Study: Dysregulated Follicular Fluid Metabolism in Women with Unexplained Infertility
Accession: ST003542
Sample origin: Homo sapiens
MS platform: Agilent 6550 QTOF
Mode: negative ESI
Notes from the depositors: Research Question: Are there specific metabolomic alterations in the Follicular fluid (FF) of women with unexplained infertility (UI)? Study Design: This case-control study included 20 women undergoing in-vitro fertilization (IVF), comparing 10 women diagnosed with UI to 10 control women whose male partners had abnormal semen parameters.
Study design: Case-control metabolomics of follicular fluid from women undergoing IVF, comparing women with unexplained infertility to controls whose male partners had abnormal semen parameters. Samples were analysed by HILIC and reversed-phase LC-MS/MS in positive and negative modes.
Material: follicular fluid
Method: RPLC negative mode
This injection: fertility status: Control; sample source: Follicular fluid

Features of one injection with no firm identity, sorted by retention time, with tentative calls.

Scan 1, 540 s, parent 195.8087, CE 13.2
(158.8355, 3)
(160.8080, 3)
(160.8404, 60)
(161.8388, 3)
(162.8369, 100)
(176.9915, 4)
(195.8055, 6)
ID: Reads as inorganic or metal-containing ion.

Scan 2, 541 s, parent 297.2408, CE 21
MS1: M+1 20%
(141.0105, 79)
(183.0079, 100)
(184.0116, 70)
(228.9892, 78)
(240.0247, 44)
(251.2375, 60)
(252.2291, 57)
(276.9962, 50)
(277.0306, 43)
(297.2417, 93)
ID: Ion formula probably C18H33O3-. Some main peaks are unassigned, so the spectrum may be mixed.

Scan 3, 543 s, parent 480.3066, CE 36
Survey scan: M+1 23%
(224.0677, 8) [C7H15NO5P-]
(255.2315, 100) [C16H31O2-]
(255.2899, 4)
(256.2353, 18)
ID: Ion C23H47NO7P-, likely [M-H]- of C23H48NO7P; structure open. Likely class: Glycerophospholipids.
Candidates for C23H48NO7P [M-H]-, with the chance of each: 0.30 CCCCCCCCCCCCCCCC(=O)OCC(O)COP(=O)(O)OCCN(C)C | 0.70 none of these

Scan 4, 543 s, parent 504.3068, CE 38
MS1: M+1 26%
(152.9921, 4)
(168.0412, 9) [C4H11NO4P-]
(224.0674, 13) [C7H15NO5P-]
(242.0793, 3)
(279.2305, 39) [C18H31O2-]
(280.2315, 6)
(281.2462, 100) [C18H33O2-]
(282.2491, 14)
ID: Ion C25H47NO7P-, likely [M-H]- of C25H48NO7P; structure open. Likely class: Glycerophospholipids. This scan alone may not settle the call.
Candidates for C25H48NO7P [M-H]-, with the chance of each: 0.13 CCCCCC=CCC=CCCCCCCCC(=O)OCC(O)COP(=O)(O)OCCN(C)C (in silico) | 0.05 CCCCCC=CCC=CCCCCCCCC(=O)OC(CO)COP(=O)(O)OCCN(C)C | 0.82 none of these

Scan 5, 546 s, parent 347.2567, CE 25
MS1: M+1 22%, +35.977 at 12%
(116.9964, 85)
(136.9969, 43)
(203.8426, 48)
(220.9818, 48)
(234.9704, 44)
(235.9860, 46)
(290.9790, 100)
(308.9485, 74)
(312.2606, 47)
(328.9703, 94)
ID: Ion formula probably C22H35O3-. Some main peaks are unassigned, so the spectrum may be mixed.

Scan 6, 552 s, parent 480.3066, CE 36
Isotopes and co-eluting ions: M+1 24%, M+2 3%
(152.9953, 3)
(168.0403, 6)
(224.0649, 10)
(255.2316, 100) [C16H31O2-]
(256.2354, 26)
(283.2630, 3)
ID: Ion C23H47NO7P-, likely [M-H]- of C23H48NO7P; structure open. Likely class: Glycerophospholipids.
Candidates for C23H48NO7P [M-H]-, with the chance of each: 0.30 CCCCCCCCCCCCCCCC(=O)OCC(O)COP(=O)(O)OCCN(C)C | 0.70 none of these

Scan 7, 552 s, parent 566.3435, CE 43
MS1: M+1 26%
(152.9945, 10) [C3H6O5P-]
(168.0395, 6)
(224.0675, 8) [C7H15NO5P-]
(281.2459, 100) [C18H33O2-]
(282.2157, 4)
(282.2490, 22)
(283.2592, 10)
(284.2501, 4)
ID: Tentatively the lipid LPC 18:1 (C26H52NO7P, [M+HCOO]-).

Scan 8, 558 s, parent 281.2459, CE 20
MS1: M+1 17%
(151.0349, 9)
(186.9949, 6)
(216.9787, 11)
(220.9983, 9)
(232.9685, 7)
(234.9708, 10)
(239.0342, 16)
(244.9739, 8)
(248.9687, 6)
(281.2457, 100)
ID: Ion formula probably C18H33O2-.

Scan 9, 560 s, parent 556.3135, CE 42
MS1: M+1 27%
(152.9935, 6)
(168.0400, 5)
(224.0647, 10)
(281.2469, 100) [C18H33O2-]
(282.2501, 21)
(283.2621, 56) [C18H35O2-]
(284.2658, 9)
ID: Tentatively the lipid LPC 18:1 (C26H52NO7P, [M+Cl]-).

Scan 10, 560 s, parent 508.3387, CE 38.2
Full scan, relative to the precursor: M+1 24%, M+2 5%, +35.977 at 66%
(152.9932, 5)
(168.0383, 5)
(224.0635, 6)
(283.2613, 100) [C18H35O2-]
(284.2652, 24)
(285.2694, 3)
ID: Ion formula probably C25H51NO7P-. Another ion of the same compound would help confirm this.

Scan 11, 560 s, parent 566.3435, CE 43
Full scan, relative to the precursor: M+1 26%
(152.9920, 6)
(168.0423, 5) [C4H11NO4P-]
(224.0681, 19) [C7H15NO5P-]
(242.0717, 5)
(281.2457, 100) [C18H33O2-]
(282.2485, 24)
(283.2612, 81) [C18H35O2-]
(284.2626, 12)
(364.9745, 3)
ID: Probably LPC 18:1, C26H52NO7P, as [M+HCOO]-.

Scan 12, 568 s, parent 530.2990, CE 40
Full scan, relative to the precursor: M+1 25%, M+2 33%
(168.0413, 5)
(224.0667, 11)
(255.2308, 100) [C16H31O2-]
(256.2341, 19)
ID: Ion C24H50ClNO7P-, likely [M+Cl]- of C24H50NO7P; structure open. Likely class: Glycerophospholipids. Another ion of the same compound would help confirm this.

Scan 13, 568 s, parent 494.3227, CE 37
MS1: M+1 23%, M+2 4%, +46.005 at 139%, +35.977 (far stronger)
(152.9886, 4)
(168.0413, 7) [C4H11NO4P-]
(200.7775, 3)
(224.0686, 14)
(269.2454, 100) [C17H33O2-]
(270.2495, 26)
ID: Ion C24H49NO7P-, likely [M-H]- of C24H50NO7P; structure open. Likely class: Glycerophospholipids.

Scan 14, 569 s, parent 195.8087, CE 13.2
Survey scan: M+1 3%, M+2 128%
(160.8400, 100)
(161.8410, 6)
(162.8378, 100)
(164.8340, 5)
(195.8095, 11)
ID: Reads as inorganic or metal-containing ion.

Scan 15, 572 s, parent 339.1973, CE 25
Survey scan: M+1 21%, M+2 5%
(119.0487, 7) [C8H7O-]
(128.9930, 5)
(172.0713, 4)
(183.0098, 48) [C8H7O3S-]
(184.0158, 11)
(198.0339, 4)
(240.9859, 4)
(275.2583, 4)
(280.9784, 4)
(339.1950, 100) [C19H31O3S- precursor]
ID: Ion formula probably C19H31O3S-.
